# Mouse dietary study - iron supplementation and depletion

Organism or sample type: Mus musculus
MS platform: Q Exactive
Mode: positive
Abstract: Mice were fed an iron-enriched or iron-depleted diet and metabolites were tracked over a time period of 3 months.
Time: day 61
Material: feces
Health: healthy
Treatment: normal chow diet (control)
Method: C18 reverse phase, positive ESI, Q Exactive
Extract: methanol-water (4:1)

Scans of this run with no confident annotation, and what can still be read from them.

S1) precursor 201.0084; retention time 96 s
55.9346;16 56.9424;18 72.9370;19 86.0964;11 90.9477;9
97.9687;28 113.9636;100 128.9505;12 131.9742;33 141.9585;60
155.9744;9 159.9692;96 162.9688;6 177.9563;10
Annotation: Reads as inorganic or metal-containing ion. Estimated probability 0.80.

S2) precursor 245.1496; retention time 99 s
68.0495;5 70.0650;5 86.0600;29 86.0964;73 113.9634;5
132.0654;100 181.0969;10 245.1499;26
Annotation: [M+H]+ of C11H20N2O4; probably CC(C)CC(N)C(=O)N1CC(O)CC1C(=O)O or a near isomer. Class: Carboxylic acids and derivatives. Estimated probability 0.70.
Chance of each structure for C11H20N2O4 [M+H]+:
  CC(C)CC(N)C(=O)N1CC(O)CC1C(=O)O: 0.70
  isoleucyl-hydroxyproline, CCC(C)C(N)C(=O)N1CC(O)CC1C(=O)O: 0.13
  not listed: 0.17
Peaks:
  245.1499 C11H21N2O4+ precursor
  181.0969 C9H13N2O2+
  132.0654 C5H10NO3+
  86.0964 C5H12N+
  86.0600 C4H8NO+
  70.0650 C4H8N+
  68.0495 C4H6N+

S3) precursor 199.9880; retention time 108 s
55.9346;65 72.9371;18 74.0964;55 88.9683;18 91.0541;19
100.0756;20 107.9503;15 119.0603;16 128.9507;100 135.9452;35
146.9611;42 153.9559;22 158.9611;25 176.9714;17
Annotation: Reads as inorganic or metal-containing ion. Estimated probability 0.80.

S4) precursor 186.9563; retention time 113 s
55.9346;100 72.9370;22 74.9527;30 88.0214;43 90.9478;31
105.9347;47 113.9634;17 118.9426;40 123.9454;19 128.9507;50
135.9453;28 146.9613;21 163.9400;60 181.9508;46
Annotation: Reads as inorganic or metal-containing ion. Estimated probability 0.80.

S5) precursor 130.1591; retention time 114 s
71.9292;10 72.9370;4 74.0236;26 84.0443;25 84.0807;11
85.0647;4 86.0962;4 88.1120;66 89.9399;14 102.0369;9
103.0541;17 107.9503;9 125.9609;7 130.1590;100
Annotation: Tentative composition C8H20N+.

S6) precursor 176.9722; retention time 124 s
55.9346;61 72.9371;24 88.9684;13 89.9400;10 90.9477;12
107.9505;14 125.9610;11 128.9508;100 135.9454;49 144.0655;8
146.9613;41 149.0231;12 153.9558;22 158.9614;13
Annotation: Reads as inorganic or metal-containing ion. Estimated probability 0.80.

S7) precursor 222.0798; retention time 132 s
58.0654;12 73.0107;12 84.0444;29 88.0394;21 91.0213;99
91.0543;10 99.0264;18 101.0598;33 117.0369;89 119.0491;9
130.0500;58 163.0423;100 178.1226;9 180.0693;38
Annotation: [M+H]+ of C8H15NO4S, probably N-Acetyl-S- (3-hydroxypropyl)-cysteine, CC(=O)NC(CSCCCO)C(=O)O. Class: Carboxylic acids and derivatives. Estimated probability 0.74.
Chance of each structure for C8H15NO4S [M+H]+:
  N-Acetyl-S- (3-hydroxypropyl)-cysteine, CC(=O)NC(CSCCCO)C(=O)O: 0.74
  N-Acetyl-S-(2-hydroxypropyl)-cysteine, CC(=O)NC(CSCC(C)O)C(=O)O: 0.04
  not listed: 0.22
Peaks:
  180.0693 C6H14NO3S+
  163.0423 C6H11O3S+ (*C(CSCCCO)C(=O)O)
  130.0500 C5H8NO3+ (*CC(NC(C)=O)C(=O)O)
  119.0491 C8H7O+
  117.0369 C5H9OS+
  101.0598 C5H9O2+
  99.0264 C5H7S+
  91.0543 C7H7+
  91.0213 C3H7OS+
  88.0394 C3H6NO2+
  84.0444 C4H6NO+
  73.0107 C3H5S+
  58.0654 C3H8N+

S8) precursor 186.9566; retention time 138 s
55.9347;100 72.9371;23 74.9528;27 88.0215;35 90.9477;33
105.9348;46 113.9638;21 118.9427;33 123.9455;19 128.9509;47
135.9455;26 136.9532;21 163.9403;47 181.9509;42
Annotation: Reads as inorganic or metal-containing ion. Estimated probability 0.80.

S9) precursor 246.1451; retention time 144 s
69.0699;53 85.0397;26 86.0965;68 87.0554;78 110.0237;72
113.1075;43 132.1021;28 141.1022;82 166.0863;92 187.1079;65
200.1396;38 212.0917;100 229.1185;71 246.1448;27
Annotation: Likely formula C10H19N3O4 ([M+H]+, ion C10H20N3O4+). Class: Carboxylic acids and derivatives. Estimated probability 1.00.
Chance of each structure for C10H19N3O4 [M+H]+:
  Asparaginyl-Isoleucine, CCC(C)C(NC(=O)C(N)CC(N)=O)C(=O)O: 0.18
  Asn-Leu, CC(C)CC(NC(=O)C(N)CC(N)=O)C(=O)O: 0.04
  not listed: 0.78
Peaks:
  246.1448 C10H20N3O4+ precursor
  229.1185 C10H17N2O4+
  200.1396 C9H18N3O2+
  187.1079 C8H15N2O3+
  166.0863 C9H12NO2+
  141.1022 C7H13N2O+
  132.1021 C6H14NO2+
  113.1075 C6H13N2+
  110.0237 C5H4NO2+
  87.0554 C3H7N2O+
  86.0965 C5H12N+
  85.0397 C3H5N2O+
  69.0699 C5H9+

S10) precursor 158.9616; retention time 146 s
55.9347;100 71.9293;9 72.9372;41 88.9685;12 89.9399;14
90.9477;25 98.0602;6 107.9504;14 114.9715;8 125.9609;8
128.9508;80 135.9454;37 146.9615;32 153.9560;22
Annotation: Reads as inorganic or metal-containing ion. Estimated probability 0.80.

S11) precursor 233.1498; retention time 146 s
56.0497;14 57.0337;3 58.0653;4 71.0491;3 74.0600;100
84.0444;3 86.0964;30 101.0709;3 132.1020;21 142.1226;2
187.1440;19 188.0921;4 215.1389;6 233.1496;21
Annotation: Likely formula C10H20N2O4 ([M+H]+, ion C10H21N2O4+). Class: Carboxylic acids and derivatives. Estimated probability 0.99.
Chance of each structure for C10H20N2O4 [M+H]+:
  Threonylleucine, CC(C)CC(NC(=O)C(N)C(C)O)C(=O)O: 0.30
  Thr-Ile, CCC(C)C(NC(=O)C(N)C(C)O)C(=O)O: 0.10
  not listed: 0.60
Peaks:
  233.1496 C10H21N2O4+ precursor
  215.1389 C10H19N2O3+
  187.1440 C9H19N2O2+
  132.1020 C6H14NO2+
  86.0964 C5H12N+
  74.0600 C3H8NO+
  58.0653 C3H8N+
  56.0497 C3H6N+

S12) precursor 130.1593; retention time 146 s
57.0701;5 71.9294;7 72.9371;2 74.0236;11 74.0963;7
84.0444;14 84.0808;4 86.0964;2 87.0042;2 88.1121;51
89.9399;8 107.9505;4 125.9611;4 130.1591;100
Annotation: Tentative composition C8H20N+. Class: Organonitrogen compounds. Estimated probability 0.86.
Peaks:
  130.1591 C8H20N+ precursor
  88.1121 C5H14N+
  86.0964 C5H12N+
  74.0963 C4H12N+
  57.0701 C4H9+

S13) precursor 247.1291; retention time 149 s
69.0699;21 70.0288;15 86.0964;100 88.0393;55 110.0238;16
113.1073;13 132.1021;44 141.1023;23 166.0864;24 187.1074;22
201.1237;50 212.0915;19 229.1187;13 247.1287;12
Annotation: Likely formula C10H18N2O5 ([M+H]+, ion C10H19N2O5+). Class: Carboxylic acids and derivatives. Estimated probability 0.99.
Chance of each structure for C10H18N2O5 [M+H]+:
  Asp-Ile, CCC(C)C(NC(=O)C(N)CC(=O)O)C(=O)O: 0.23
  aspartylleucine, CC(C)CC(NC(=O)C(N)CC(=O)O)C(=O)O: 0.15
  not listed: 0.62
Peaks:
  247.1287 C10H19N2O5+ precursor
  229.1187 C10H17N2O4+
  212.0915 C10H14NO4+
  201.1237 C9H17N2O3+
  187.1074 C8H15N2O3+
  166.0864 C9H12NO2+
  141.1023 C7H13N2O+
  132.1021 C6H14NO2+
  113.1073 C6H13N2+
  110.0238 C5H4NO2+
  88.0393 C3H6NO2+
  86.0964 C5H12N+
  70.0288 C3H4NO+
  69.0699 C5H9+

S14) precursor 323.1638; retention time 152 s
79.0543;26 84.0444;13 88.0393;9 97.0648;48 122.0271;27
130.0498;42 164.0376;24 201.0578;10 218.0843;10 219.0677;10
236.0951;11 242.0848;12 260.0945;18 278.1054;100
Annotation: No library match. Tentative formulas, best first: C13H27N2O5S+ (96% of fragment height). Precursor loses C2H7N to 278.1054. Low-mass fragments fit 130.0498 C5H8NO3+, 97.0648 C6H9O+, 88.0393 C3H6NO2+, 84.0444 C4H6NO+, 79.0543 C6H7+.

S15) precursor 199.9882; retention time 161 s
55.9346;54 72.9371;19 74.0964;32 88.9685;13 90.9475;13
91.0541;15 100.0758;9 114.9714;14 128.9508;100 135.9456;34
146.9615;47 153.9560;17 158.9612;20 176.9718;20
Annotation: Reads as inorganic or metal-containing ion. Estimated probability 0.80.

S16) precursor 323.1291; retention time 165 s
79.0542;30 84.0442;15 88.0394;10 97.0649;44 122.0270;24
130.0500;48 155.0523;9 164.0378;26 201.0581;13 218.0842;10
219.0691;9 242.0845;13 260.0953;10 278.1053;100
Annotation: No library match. Formula: undetermined. Low-mass fragments fit 130.0500 C5H8NO3+, 97.0649 C6H9O+, 88.0394 C3H6NO2+, 84.0442 C4H6NO+, 79.0542 C6H7+.

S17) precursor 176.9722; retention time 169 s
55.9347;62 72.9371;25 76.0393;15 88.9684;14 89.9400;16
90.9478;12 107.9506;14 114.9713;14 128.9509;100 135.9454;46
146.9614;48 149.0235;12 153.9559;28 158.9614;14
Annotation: Reads as inorganic or metal-containing ion. Estimated probability 0.80.

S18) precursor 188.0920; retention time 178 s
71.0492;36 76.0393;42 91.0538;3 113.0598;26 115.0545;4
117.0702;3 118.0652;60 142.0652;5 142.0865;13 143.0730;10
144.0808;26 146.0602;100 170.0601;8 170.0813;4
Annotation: Likely formula C8H13NO4 ([M+H]+, ion C8H14NO4+).

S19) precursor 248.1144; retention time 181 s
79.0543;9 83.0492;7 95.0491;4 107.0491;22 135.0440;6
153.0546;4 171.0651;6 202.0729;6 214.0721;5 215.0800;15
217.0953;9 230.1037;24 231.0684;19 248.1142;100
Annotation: Likely formula C11H13N5O2 ([M+H]+, ion C11H14N5O2+). This scan alone may not settle the call. Estimated probability 0.72.
Chance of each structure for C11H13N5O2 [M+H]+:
  CC(CO)c1cn2c3nc[nH]c3c(=O)n(C)c2n1 (in silico): 0.12
  not listed: 0.88
Peaks:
  248.1142 C11H14N5O2+ precursor
  230.1037 C11H12N5O+
  217.0953 C10H11N5O+•
  215.0800 C10H9N5O+•
  214.0721 C10H8N5O+
  202.0729 C9H8N5O+
  135.0440 C8H7O2+
  107.0491 C7H7O+
  95.0491 C6H7O+
  83.0492 C5H7O+
  79.0543 C6H7+

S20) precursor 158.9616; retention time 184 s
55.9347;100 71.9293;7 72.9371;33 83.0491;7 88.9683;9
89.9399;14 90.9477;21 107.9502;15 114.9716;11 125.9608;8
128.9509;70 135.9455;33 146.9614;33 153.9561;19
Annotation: Reads as inorganic or metal-containing ion. Estimated probability 0.80.

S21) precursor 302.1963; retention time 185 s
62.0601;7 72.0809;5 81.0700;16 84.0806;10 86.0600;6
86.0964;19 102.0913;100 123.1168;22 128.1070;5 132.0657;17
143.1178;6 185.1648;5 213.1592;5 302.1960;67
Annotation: Tentative composition C15H28NO5+. Estimated probability 0.74.
Chance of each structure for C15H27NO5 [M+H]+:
  CC1(C)CC(OC(=O)CCC(=O)O)CC(C)(C)N1CCO: 0.18
  CCON1C(C)(C)CC(OC(=O)CCC(=O)O)CC1(C)C: 0.05
  not listed: 0.77
Peaks:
  302.1960 C15H28NO5+ precursor
  132.0657 C5H10NO3+
  128.1070 C7H14NO+
  123.1168 C9H15+
  102.0913 C5H12NO+
  86.0964 C5H12N+
  86.0600 C4H8NO+
  84.0806 C5H10N+
  81.0700 C6H9+
  72.0809 C4H10N+
  62.0601 C2H8NO+

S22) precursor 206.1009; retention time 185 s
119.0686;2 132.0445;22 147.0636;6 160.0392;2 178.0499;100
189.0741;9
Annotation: The ion is C11H13N2O2+. What was isolated is the M+1 isotope of that ion.

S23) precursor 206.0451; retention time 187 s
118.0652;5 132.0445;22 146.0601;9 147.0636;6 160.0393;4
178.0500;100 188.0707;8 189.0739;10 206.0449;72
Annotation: [M+H]+ of C10H7NO4, probably xanthurenic acid, O=C(O)c1cc(O)c2cccc(O)c2n1. Class: Quinolines and derivatives. Estimated probability 0.74.
Chance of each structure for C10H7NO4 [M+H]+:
  xanthurenic acid, O=C(O)c1cc(O)c2cccc(O)c2n1: 0.74
  not listed: 0.26
Peaks:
  206.0449 C10H8NO4+ precursor
  178.0500 C9H8NO3+
  132.0445 C8H6NO+
  118.0652 C8H8N+

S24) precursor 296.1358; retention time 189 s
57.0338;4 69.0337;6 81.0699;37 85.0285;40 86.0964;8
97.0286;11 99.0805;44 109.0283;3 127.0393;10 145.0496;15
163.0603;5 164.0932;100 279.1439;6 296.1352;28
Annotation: Likely formula C12H17N5O4 ([M+H]+, ion C12H18N5O4+). Estimated probability 0.77.
Chance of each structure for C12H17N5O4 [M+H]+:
  N6,N6-Dimethyladenosine, CN(C)c1ncnc2c1ncn2C1OC(CO)C(O)C1O: 0.33
  not listed: 0.67
Peaks:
  296.1352 C12H18N5O4+ precursor
  164.0932 C7H10N5+
  145.0496 C6H9O4+
  127.0393 C6H7O3+
  99.0805 C6H11O+
  97.0286 C5H5O2+
  86.0964 C5H12N+
  85.0285 C4H5O2+
  81.0699 C6H9+
  69.0337 C4H5O+

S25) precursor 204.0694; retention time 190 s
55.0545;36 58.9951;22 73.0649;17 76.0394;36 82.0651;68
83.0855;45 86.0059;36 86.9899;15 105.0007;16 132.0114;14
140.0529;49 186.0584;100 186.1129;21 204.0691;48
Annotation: Tentative composition C8H14NO3S+. Estimated probability 0.88.
Peaks:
  204.0691 C8H14NO3S+ precursor
  186.0584 C8H12NO2S+
  140.0529 C7H10NS+
  132.0114 C4H6NO2S+
  105.0007 C3H5O2S+
  86.9899 C3H3OS+
  86.0059 C3H4NS+
  83.0855 C6H11+
  82.0651 C5H8N+
  76.0394 C2H6NO2+
  73.0649 C4H9O+
  58.9951 C2H3S+
  55.0545 C4H7+

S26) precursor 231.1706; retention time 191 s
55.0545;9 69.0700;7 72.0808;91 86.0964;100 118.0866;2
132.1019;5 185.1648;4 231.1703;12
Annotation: [M+H]+ of C11H22N2O3; a weak lead is ValylIsoleucine, CCC(C)C(NC(=O)C(N)C(C)C)C(=O)O or something close to it. Class: Carboxylic acids and derivatives. Estimated probability 0.55.
Peaks:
  231.1703 C11H23N2O3+ precursor
  132.1019 C6H14NO2+
  86.0964 C5H12N+
  72.0808 C4H10N+
  69.0700 C5H9+
  55.0545 C4H7+

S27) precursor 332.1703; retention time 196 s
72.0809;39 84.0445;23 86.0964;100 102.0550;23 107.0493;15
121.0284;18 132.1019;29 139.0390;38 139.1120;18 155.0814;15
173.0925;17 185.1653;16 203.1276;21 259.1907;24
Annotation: Tentative composition C15H26NO7+. Estimated probability 0.55.
Chance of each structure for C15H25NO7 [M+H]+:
  O=C(O)CCCCCCCCC(=O)NC(CCC(=O)O)C(=O)O (in silico): 0.20
  not listed: 0.80
Peaks:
  203.1276 C10H19O4+
  139.1120 C9H15O+
  139.0390 C7H7O3+
  132.1019 C6H14NO2+
  121.0284 C7H5O2+
  107.0493 C7H7O+
  102.0550 C4H8NO2+
  86.0964 C5H12N+
  84.0445 C4H6NO+
  72.0809 C4H10N+

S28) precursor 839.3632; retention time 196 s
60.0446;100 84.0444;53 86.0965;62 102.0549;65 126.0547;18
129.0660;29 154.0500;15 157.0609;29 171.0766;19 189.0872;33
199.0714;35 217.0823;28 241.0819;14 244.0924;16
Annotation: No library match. Formula: undetermined. Low-mass fragments fit 171.0766 C7H11N2O3+, 157.0609 C6H9N2O3+, 154.0500 C7H8NO3+, 129.0660 C5H9N2O2+, 126.0547 C6H8NO2+, 102.0549 C4H8NO2+, 86.0965 C5H12N+, 84.0444 C4H6NO+, 60.0446 C2H6NO+. Often a marker: 86.0965 (leucine or isoleucine immonium), 84.0444 (glutamate or glutamine fragment); isomers are possible.

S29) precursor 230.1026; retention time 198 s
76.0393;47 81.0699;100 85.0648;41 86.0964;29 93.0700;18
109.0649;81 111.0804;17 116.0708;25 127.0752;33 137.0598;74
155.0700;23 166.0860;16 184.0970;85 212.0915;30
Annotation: Tentatively the lipid FA 8:2;O2 amide of glycine (C10H15NO5, [M+H]+). Estimated probability 0.66.
Peaks:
  212.0915 C10H14NO4+
  184.0970 C9H14NO3+
  166.0860 C9H12NO2+
  155.0700 C8H11O3+
  137.0598 C8H9O2+
  127.0752 C7H11O2+
  116.0708 C5H10NO2+
  111.0804 C7H11O+
  109.0649 C7H9O+
  93.0700 C7H9+
  86.0964 C5H12N+
  85.0648 C5H9O+
  81.0699 C6H9+
  76.0393 C2H6NO2+
